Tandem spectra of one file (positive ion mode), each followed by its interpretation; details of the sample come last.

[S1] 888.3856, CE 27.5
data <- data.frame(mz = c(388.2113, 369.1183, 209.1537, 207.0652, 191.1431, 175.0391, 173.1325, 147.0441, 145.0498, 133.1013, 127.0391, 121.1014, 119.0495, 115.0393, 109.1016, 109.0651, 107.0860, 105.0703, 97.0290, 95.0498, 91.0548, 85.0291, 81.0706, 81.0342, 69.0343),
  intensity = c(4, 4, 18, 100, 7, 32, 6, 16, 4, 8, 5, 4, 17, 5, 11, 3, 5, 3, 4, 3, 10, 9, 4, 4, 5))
Fragments with one fitting formula: 173.1325 C13H17+, 133.1013 C10H13+, 109.1016 C8H13+, 91.0548 C7H7+, 85.0291 C4H5O2+. No confident formula. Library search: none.

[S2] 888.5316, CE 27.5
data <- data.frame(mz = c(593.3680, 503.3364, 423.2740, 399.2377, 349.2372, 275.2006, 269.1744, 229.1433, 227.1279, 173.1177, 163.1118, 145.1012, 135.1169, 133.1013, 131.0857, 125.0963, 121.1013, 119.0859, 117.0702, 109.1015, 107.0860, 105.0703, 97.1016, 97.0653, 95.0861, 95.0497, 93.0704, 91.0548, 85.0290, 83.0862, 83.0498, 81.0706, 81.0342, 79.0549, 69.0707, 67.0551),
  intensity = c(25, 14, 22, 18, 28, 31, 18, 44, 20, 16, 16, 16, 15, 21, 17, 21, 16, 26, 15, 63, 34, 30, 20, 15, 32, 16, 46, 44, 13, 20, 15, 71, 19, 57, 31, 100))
Fragments with one fitting formula: 173.1177 C9H17O3+, 163.1118 C11H15O+, 145.1012 C11H13+, 135.1169 C10H15+, 133.1013 C10H13+, 131.0857 C10H11+, 125.0963 C8H13O+, 121.1013 C9H13+, 119.0859 C9H11+, 117.0702 C9H9+, 109.1015 C8H13+, 107.0860 C8H11+, 105.0703 C8H9+, 97.1016 C7H13+, 97.0653 C6H9O+, 95.0861 C7H11+, 95.0497 C6H7O+, 93.0704 C7H9+, 91.0548 C7H7+, 85.0290 C4H5O2+. Commonly read as 91.0548 (benzyl or tropylium), though other structures fit. No confident formula. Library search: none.

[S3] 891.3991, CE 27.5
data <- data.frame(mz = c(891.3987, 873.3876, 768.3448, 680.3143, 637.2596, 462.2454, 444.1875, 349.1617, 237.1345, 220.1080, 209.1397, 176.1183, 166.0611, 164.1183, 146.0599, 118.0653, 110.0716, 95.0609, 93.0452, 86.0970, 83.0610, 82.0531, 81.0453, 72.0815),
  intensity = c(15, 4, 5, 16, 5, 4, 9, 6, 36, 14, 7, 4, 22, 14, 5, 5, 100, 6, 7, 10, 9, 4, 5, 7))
Fragments with one fitting formula: 164.1183 C9H14N3+, 110.0716 C5H8N3+, 95.0609 C5H7N2+, 93.0452 C5H5N2+, 86.0970 C5H12N+, 81.0453 C4H5N2+. Commonly read as 110.0716 (histidine immonium), though other structures fit. No confident formula. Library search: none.

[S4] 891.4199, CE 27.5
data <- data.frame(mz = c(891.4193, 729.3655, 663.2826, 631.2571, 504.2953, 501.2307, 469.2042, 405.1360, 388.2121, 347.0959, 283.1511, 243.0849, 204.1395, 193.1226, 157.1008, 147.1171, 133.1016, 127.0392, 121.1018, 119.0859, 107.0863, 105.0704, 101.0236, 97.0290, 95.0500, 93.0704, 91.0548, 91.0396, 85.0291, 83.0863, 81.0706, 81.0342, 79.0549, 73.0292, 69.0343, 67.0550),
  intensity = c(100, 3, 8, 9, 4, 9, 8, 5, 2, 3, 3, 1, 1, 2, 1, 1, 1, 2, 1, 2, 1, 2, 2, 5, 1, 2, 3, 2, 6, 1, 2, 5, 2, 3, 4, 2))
Neutral losses: C6H10O5 to 729.3655. Fragments with one fitting formula: 157.1008 C12H13+, 147.1171 C11H15+, 133.1016 C10H13+, 127.0392 C6H7O3+, 121.1018 C9H13+, 119.0859 C9H11+, 105.0704 C8H9+, 101.0236 C4H5O3+, 97.0290 C5H5O2+, 93.0704 C7H9+, 91.0548 C7H7+, 91.0396 C3H7O3+. Commonly read as 91.0548 (benzyl or tropylium), though other structures fit. No confident formula. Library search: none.

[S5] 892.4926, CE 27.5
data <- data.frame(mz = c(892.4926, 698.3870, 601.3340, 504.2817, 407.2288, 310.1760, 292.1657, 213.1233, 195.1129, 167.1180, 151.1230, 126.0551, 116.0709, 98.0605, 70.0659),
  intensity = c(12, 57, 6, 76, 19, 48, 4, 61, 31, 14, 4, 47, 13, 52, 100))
[M+H]+ of C45H65N9O10; a weak lead is O=C(O)C1CCCN1C(=O)C1CCCN1C(=O)C1CCCN1C(=O)C1CCCN1C(=O)C1CCCN1C(=O)C1CCCN1C(=O)C1CCCN1C(=O)C1CCCN1C(=O)C1CCCN1 or something close to it. Likely class: Carboxylic acids and derivatives.
Annotated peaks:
- 70.0659: C4H8N+
- 98.0605: C5H8NO+
- 116.0709: C5H10NO2+
- 126.0551: C6H8NO2+
- 167.1180: C9H15N2O+
- 195.1129: C10H15N2O2+
- 213.1233: C10H17N2O3+
- 310.1760: C15H24N3O4+
- 601.3340: C30H45N6O7+
- 698.3870: C35H52N7O8+
- 892.4926: precursor
Structure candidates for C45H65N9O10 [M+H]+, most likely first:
- 0.60 O=C(O)C1CCCN1C(=O)C1CCCN1C(=O)C1CCCN1C(=O)C1CCCN1C(=O)C1CCCN1C(=O)C1CCCN1C(=O)C1CCCN1C(=O)C1CCCN1C(=O)C1CCCN1
- 0.40 something else

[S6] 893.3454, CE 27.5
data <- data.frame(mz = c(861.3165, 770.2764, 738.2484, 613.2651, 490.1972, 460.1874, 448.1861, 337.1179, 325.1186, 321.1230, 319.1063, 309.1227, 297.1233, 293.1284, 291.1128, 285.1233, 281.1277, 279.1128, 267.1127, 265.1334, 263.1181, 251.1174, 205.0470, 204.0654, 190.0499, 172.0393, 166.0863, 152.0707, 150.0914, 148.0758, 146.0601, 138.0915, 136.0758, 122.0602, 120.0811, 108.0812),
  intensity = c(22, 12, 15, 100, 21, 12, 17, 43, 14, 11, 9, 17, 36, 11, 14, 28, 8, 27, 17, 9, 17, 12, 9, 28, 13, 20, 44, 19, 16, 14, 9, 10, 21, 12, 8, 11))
Likely formula C44H52N4O16 ([M+H]+, ion C44H53N4O16+). Likely class: Tetrapyrroles and derivatives.
Annotated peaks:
- 108.0812: C7H10N+
- 120.0811: C8H10N+
- 122.0602: C7H8NO+
- 136.0758: C8H10NO+
- 138.0915: C8H12NO+
- 146.0601: C9H8NO+
- 148.0758: C9H10NO+
- 150.0914: C9H12NO+
- 152.0707: C8H10NO2+
- 166.0863: C9H12NO2+
- 172.0393: C10H6NO2+
- 190.0499: C10H8NO3+
- 204.0654: C11H10NO3+
- 251.1174: C16H15N2O+
- 263.1181: C17H15N2O+
- 265.1334: C17H17N2O+
- 267.1127: C16H15N2O2+
- 279.1128: C17H15N2O2+
- 281.1277: C17H17N2O2+
- 285.1233: C16H17N2O3+
- 291.1128: C18H15N2O2+
- 293.1284: C18H17N2O2+
- 297.1233: C17H17N2O3+
- 309.1227: C18H17N2O3+
- 321.1230: C19H17N2O3+
- 325.1186: C18H17N2O4+
- 337.1179: C19H17N2O4+
- 448.1861: C25H26N3O5+
- 460.1874: C26H26N3O5+
- 490.1972: C27H28N3O6+
- 738.2484: C36H40N3O14+
- 770.2764: C37H44N3O15+
- 861.3165: C43H49N4O15+ loss of CH4O
Structure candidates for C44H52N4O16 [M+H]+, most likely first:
- 0.07 C=CC1=C(C)C(Cc2[nH]c(C3c4[nH]c(Cc5[nH]c(C=O)c(C)c5CCOC5OC(COC(=O)CC(=O)O)C(O)C(O)C5O)c(C)c4C(=O)C3C(=O)OC)c(CCC(=O)O)c2C)NC1=O (in silico)
- 0.03 C=CC1=C(C)C(Cc2[nH]c(C3c4[nH]c(Cc5[nH]c(C=O)c(C)c5CCOC5OC(COC(=O)CC(=O)OC)C(O)C(O)C5O)c(C)c4C(=O)C3C(=O)O)c(CCC(=O)O)c2C)NC1=O (in silico)
- 0.90 something else

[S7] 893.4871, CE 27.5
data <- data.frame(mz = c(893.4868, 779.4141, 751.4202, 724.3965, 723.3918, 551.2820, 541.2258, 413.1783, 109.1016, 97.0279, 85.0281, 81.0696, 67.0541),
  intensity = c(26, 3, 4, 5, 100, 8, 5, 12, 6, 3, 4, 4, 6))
Fragments with one fitting formula: 109.1016 C8H13+, 67.0541 C5H7+. No confident formula. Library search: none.

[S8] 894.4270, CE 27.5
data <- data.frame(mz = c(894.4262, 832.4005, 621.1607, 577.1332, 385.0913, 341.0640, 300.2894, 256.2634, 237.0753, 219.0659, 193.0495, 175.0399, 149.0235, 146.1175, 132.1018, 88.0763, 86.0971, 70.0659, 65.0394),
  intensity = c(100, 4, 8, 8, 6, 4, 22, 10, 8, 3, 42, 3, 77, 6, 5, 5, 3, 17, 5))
Fragments with one fitting formula: 146.1175 C7H16NO2+, 132.1018 C6H14NO2+, 88.0763 C4H10NO+. No confident formula. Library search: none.

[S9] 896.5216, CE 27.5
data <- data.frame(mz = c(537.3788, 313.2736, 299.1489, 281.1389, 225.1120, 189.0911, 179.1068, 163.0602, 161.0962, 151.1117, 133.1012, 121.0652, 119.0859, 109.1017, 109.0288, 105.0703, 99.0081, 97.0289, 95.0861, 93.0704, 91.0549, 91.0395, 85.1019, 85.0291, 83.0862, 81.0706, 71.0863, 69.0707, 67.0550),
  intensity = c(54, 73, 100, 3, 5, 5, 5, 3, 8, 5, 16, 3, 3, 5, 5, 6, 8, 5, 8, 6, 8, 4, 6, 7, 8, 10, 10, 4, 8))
Likely formula C43H74O18 ([M+NH4]+, ion C43H78NO18+).
Annotated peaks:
- 67.0550: C5H7+
- 71.0863: C5H11+
- 81.0706: C6H9+
- 83.0862: C6H11+
- 85.0291: C4H5O2+
- 85.1019: C6H13+
- 91.0395: C3H7O3+
- 91.0549: C7H7+
- 93.0704: C7H9+
- 95.0861: C7H11+
- 97.0289: C5H5O2+
- 99.0081: C4H3O3+
- 105.0703: C8H9+
- 109.0288: C6H5O2+
- 109.1017: C8H13+
- 133.1012: C10H13+
- 151.1117: C10H15O+
- 161.0962: C11H13O+
- 179.1068: C11H15O2+
- 189.0911: C12H13O2+
- 225.1120: C12H17O4+
- 299.1489: C15H23O6+
- 313.2736: C19H37O3+
- 537.3788: C31H53O7+

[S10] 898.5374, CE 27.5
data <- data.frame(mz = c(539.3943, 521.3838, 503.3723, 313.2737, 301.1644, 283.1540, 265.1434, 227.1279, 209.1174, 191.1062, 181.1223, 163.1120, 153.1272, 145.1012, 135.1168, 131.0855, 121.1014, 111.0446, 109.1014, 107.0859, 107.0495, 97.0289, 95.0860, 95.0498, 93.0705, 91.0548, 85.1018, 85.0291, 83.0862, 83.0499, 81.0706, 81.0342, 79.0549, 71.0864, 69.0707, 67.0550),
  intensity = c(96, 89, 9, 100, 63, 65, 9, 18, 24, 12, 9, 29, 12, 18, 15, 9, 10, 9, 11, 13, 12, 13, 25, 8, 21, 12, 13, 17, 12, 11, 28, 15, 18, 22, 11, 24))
Best ion formula, uncertain: C43H80NO18+.
Annotated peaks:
- 67.0550: C5H7+
- 69.0707: C5H9+
- 71.0864: C5H11+
- 79.0549: C6H7+
- 81.0342: C5H5O+
- 81.0706: C6H9+
- 83.0499: C5H7O+
- 83.0862: C6H11+
- 85.0291: C4H5O2+
- 85.1018: C6H13+
- 91.0548: C7H7+
- 93.0705: C7H9+
- 95.0498: C6H7O+
- 95.0860: C7H11+
- 97.0289: C5H5O2+
- 107.0495: C7H7O+
- 107.0859: C8H11+
- 109.1014: C8H13+
- 111.0446: C6H7O2+
- 121.1014: C9H13+
- 131.0855: C10H11+
- 135.1168: C10H15+
- 145.1012: C11H13+
- 153.1272: C10H17O+
- 163.1120: C11H15O+
- 181.1223: C11H17O2+
- 191.1062: C12H15O2+
- 209.1174: C12H17O3+
- 227.1279: C12H19O4+
- 265.1434: C15H21O4+
- 283.1540: C15H23O5+
- 301.1644: C15H25O6+
- 313.2737: C19H37O3+
- 521.3838: C31H53O6+
- 539.3943: C31H55O7+

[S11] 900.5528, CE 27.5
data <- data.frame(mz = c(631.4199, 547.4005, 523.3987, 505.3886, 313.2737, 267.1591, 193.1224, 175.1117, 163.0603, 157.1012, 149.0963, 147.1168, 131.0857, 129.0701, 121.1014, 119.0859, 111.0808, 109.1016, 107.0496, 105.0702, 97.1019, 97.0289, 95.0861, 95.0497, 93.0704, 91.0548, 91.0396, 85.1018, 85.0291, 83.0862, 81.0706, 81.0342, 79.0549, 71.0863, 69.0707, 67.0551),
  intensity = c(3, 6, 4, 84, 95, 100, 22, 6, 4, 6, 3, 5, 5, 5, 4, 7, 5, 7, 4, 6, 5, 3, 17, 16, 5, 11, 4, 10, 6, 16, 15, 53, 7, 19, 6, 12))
Fragments with one fitting formula: 157.1012 C12H13+, 131.0857 C10H11+, 129.0701 C10H9+, 119.0859 C9H11+, 109.1016 C8H13+, 105.0702 C8H9+, 95.0861 C7H11+, 95.0497 C6H7O+, 93.0704 C7H9+, 91.0548 C7H7+, 85.0291 C4H5O2+. No confident formula. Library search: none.

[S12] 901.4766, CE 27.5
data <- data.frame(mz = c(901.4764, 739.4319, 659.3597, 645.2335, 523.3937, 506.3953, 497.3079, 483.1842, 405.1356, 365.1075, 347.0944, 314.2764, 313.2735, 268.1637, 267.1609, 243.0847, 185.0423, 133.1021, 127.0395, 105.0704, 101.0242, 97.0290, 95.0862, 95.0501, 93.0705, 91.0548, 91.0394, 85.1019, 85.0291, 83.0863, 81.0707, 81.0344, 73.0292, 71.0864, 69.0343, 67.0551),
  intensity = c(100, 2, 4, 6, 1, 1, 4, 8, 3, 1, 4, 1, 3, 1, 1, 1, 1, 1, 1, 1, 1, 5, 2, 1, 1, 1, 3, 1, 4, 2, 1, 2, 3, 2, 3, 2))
Fragments with one fitting formula: 127.0395 C6H7O3+, 105.0704 C8H9+, 97.0290 C5H5O2+, 93.0705 C7H9+, 91.0548 C7H7+, 91.0394 C3H7O3+. No confident formula. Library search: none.

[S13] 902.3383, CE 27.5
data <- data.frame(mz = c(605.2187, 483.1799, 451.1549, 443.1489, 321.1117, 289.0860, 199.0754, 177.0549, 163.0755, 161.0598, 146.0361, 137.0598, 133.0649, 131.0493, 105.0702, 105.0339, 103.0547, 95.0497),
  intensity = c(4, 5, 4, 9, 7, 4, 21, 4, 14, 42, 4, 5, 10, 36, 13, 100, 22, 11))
Fragments with one fitting formula: 105.0702 C8H9+, 103.0547 C8H7+, 95.0497 C6H7O+. No confident formula. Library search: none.

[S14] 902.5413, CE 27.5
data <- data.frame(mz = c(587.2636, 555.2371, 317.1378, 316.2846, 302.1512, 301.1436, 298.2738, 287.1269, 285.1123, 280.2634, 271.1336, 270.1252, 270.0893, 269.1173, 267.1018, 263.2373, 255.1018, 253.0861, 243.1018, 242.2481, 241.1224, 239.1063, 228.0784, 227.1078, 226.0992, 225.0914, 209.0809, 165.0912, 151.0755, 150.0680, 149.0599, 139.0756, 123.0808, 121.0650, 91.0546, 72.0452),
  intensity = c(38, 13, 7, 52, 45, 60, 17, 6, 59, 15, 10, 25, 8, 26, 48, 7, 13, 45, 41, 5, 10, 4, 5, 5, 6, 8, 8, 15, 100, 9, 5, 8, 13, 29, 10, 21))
Fragments with one fitting formula: 165.0912 C10H13O2+, 139.0756 C8H11O2+, 123.0808 C8H11O+, 121.0650 C8H9O+, 91.0546 C7H7+. No confident formula. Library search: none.

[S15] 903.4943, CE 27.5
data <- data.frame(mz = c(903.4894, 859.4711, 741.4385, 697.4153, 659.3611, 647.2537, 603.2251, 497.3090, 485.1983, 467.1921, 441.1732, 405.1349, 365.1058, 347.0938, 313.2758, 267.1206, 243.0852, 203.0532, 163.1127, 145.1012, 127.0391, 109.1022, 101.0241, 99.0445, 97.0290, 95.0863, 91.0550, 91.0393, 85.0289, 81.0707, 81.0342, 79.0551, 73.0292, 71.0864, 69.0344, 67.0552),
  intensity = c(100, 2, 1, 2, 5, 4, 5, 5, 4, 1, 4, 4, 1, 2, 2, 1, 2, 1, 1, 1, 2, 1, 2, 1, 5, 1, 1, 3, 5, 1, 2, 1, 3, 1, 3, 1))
Fragments with one fitting formula: 145.1012 C11H13+, 127.0391 C6H7O3+, 99.0445 C5H7O2+, 97.0290 C5H5O2+, 91.0393 C3H7O3+, 85.0289 C4H5O2+. No confident formula. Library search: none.

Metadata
Study organism: Stemona japonica
Mass spectrometer: Q Exactive
Data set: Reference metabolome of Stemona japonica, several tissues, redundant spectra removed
